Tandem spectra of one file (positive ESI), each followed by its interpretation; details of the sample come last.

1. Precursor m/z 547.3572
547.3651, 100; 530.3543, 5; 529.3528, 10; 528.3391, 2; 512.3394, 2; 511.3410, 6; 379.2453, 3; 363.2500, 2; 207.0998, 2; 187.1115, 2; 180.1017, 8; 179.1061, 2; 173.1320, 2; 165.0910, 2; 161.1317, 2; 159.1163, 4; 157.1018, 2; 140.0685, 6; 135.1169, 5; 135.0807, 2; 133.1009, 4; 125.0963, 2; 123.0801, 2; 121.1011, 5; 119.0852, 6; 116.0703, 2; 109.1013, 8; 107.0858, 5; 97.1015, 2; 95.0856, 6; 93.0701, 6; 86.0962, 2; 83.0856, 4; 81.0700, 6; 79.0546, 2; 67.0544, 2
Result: Low-mass fragments fit 159.1163 C12H15+, 157.1018 C12H13+, 135.1169 C10H15+, 133.1009 C10H13+, 121.1011 C9H13+, 119.0852 C9H11+, 116.0703 C5H10NO2+, 109.1013 C8H13+, 107.0858 C8H11+, 97.1015 C7H13+, 95.0856 C7H11+, 93.0701 C7H9+, 86.0962 C5H12N+, 83.0856 C6H11+, 81.0700 C6H9+, 79.0546 C6H7+, 67.0544 C5H7+. No confident formula. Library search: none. Eluted at 3.9 min.

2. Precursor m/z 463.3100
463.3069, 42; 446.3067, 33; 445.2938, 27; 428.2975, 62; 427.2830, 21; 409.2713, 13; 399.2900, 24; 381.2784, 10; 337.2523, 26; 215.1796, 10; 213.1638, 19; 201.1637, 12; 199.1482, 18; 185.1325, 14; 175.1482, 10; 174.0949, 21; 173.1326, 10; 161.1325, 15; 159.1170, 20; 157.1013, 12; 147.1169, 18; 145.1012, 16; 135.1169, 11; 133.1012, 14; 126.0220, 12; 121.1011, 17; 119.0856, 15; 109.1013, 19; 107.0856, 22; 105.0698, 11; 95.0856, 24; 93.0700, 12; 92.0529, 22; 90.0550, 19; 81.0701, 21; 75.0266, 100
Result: Low-mass fragments fit 173.1326 C13H17+, 161.1325 C12H17+, 159.1170 C12H15+, 157.1013 C12H13+, 147.1169 C11H15+, 145.1012 C11H13+, 135.1169 C10H15+, 133.1012 C10H13+, 121.1011 C9H13+, 119.0856 C9H11+, 109.1013 C8H13+, 107.0856 C8H11+, 105.0698 C8H9+, 95.0856 C7H11+, 93.0700 C7H9+, 90.0550 C3H8NO2+, 81.0701 C6H9+. No confident formula. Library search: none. Eluted at 3.9 min.

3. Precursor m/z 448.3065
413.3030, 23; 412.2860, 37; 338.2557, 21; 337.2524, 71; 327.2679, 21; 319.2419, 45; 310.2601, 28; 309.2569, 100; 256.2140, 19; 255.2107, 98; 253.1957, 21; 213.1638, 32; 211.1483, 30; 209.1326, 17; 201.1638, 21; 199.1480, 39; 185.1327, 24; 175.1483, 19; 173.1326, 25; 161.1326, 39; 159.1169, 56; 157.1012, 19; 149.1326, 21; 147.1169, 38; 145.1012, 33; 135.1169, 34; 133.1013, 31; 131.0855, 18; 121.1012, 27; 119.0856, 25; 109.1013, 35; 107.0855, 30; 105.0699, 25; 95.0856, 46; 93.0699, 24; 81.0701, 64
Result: Ion formula probably C24H43NNaO5+. Another ion of the same compound would help confirm this. Confidence 0.57. Eluted at 4.0 min.
Fragment ions: 81.0701 = C6H9+ | 93.0699 = C7H9+ | 95.0856 = C7H11+ | 105.0699 = C8H9+ | 107.0855 = C8H11+ | 109.1013 = C8H13+ | 119.0856 = C9H11+ | 121.1012 = C9H13+ | 131.0855 = C10H11+ | 133.1013 = C10H13+ | 135.1169 = C10H15+ | 145.1012 = C11H13+ | 147.1169 = C11H15+ | 149.1326 = C11H17+ | 157.1012 = C12H13+ | 159.1169 = C12H15+ | 161.1326 = C12H17+ | 173.1326 = C13H17+ | 175.1483 = C13H19+ | 185.1327 = C14H17+ | 199.1480 = C15H19+ | 201.1638 = C15H21+ | 209.1326 = C16H17+ | 211.1483 = C16H19+ | 213.1638 = C16H21+

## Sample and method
Organism or sample type: Rattus norvegicus
MS platform: Q Exactive
Preparation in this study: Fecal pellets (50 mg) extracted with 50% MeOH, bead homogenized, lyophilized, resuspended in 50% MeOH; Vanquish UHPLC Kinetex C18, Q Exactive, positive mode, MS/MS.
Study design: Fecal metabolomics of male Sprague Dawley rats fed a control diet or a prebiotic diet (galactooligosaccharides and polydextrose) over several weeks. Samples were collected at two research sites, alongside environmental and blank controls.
Material: feces
Project: ONR RatStudy
Keywords: Sleep Deprivation
Accession: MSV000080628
